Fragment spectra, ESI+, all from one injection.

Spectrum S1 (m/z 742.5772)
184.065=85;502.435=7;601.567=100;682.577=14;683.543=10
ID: Ion formula probably C42H81NO7P+. RT = 20.2 min

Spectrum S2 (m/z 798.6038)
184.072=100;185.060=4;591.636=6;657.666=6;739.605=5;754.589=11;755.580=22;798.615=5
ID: The ion is C45H85NO8P+. RT = 20.2 min

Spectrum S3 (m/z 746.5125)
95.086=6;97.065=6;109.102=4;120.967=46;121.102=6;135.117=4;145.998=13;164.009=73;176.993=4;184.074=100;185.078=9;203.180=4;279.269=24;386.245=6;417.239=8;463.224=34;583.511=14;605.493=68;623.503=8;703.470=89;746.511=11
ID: Ion formula probably C41H74NNaO7P+. Likely class: Glycerophospholipids. RT = 20.3 min.
Annotated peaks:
95.086: C7H11+
97.065: C6H9O+
109.102: C8H13+
121.102: C9H13+
135.117: C10H15+
145.998: C2H6NNaO3P+
164.009: C2H8NNaO4P+
176.993: C3H7NaO5P+
203.180: C15H23+
279.269: C19H35O+
386.245: C18H38NNaO4P+
417.239: C19H39NaO6P+
463.224: C23H37NaO6P+
583.511: C39H67O3+ (C2H7NNaO4P lost)
605.493: C39H66NaO3+ (C2H8NO4P lost)
703.470: C39H69NaO7P+ (C2H5N lost)
746.511: precursor

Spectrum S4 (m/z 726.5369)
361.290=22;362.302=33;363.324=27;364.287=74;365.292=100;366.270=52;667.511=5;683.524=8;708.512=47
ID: Ion formula probably C41H75NO7P+. The selected precursor is its M+2 isotope peak. RT = 20.3 min

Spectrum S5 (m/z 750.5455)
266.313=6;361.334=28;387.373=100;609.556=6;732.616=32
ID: Likely the lipid PE 38:4 (C43H78NO8P, [M+H-H2O]+). RT = 20.4 min.
Annotated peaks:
361.334: C21H45O4+

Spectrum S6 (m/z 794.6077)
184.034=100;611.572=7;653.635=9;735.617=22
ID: Ion formula probably C46H85NO7P+. A better scan would help confirm this. Some main peaks are unassigned, so the spectrum may be mixed. RT = 20.4 min

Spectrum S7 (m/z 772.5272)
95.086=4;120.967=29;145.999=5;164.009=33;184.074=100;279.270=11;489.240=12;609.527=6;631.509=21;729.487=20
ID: Ion formula probably C43H76NNaO7P+. Likely class: Glycerophospholipids. RT = 20.4 min.
Annotated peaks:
95.086: C7H11+
145.999: C2H6NNaO3P+
164.009: C2H8NNaO4P+
279.270: C19H35O+
489.240: C25H39NaO6P+
609.527: C41H69O3+ (C2H7NNaO4P lost)
729.487: C41H71NaO7P+ (C2H5N lost)

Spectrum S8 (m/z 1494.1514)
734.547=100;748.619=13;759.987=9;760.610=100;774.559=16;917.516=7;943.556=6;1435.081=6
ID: Ion formula probably C80H164N2NaO16P2+. Another ion of the same compound would help confirm this. Some main peaks are unassigned, so the spectrum may be mixed. RT = 20.5 min

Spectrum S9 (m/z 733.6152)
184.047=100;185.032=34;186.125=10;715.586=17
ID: Ion formula probably C41H84N2O6P+. The selected precursor is its M+2 isotope peak. RT = 20.6 min

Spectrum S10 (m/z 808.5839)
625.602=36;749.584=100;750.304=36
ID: Ion formula probably C44H84NNaO8P+. A better scan would help confirm this. RT = 20.8 min.
Annotated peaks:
749.584: C43H83NaO6P+ (CHNO2 lost)

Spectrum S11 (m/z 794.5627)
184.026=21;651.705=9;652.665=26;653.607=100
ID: Ion formula probably C45H79NO8P+. The selected precursor is its M+2 isotope peak. RT = 20.8 min

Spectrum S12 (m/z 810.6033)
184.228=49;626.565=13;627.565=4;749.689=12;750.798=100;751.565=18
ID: Ion formula probably C46H85NO8P+. A better scan would help confirm this. Some main peaks are unassigned, so the spectrum may be mixed. RT = 20.8 min

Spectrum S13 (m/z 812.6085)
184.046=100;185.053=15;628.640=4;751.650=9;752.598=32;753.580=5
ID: Ion formula probably C46H85NO8P+. The selected precursor is its M+2 isotope peak. RT = 20.9 min

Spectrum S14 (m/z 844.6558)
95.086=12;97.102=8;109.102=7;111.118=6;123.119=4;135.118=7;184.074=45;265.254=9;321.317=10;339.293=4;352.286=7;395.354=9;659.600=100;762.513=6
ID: Fragments with one fitting formula: 135.118 C10H15+, 109.102 C8H13+, 97.102 C7H13+, 95.086 C7H11+. RT = 20.9 min

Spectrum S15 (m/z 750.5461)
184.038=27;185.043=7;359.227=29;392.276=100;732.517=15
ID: Ion formula probably C43H77NO7P+. A better scan would help confirm this. RT = 21.0 min

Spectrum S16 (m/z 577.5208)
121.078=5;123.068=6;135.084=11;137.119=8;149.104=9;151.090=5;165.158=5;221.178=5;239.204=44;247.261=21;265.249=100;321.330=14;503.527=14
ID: Ion formula probably C37H69O4+. A better scan would help confirm this. Some main peaks are unassigned, so the spectrum may be mixed. RT = 21.0 min

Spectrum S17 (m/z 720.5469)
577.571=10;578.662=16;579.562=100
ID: Ion formula probably C39H77NO8P+. The selected precursor is its M+2 isotope peak. RT = 21.0 min

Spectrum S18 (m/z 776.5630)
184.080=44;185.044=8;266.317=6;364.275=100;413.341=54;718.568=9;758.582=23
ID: Ion formula probably C45H79NO7P+. A better scan would help confirm this. RT = 21.0 min

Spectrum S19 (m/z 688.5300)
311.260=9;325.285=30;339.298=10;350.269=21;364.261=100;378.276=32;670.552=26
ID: Ion formula probably C38H75NO7P+. A better scan would help confirm this. RT = 21.2 min

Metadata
Species: Homo sapiens
MS platform: LTQ Orbitrap Velos
Time: 48 h
Strain: HEK293T
Treatment: viral protein NSP13 plasmid
Material: cells
Study: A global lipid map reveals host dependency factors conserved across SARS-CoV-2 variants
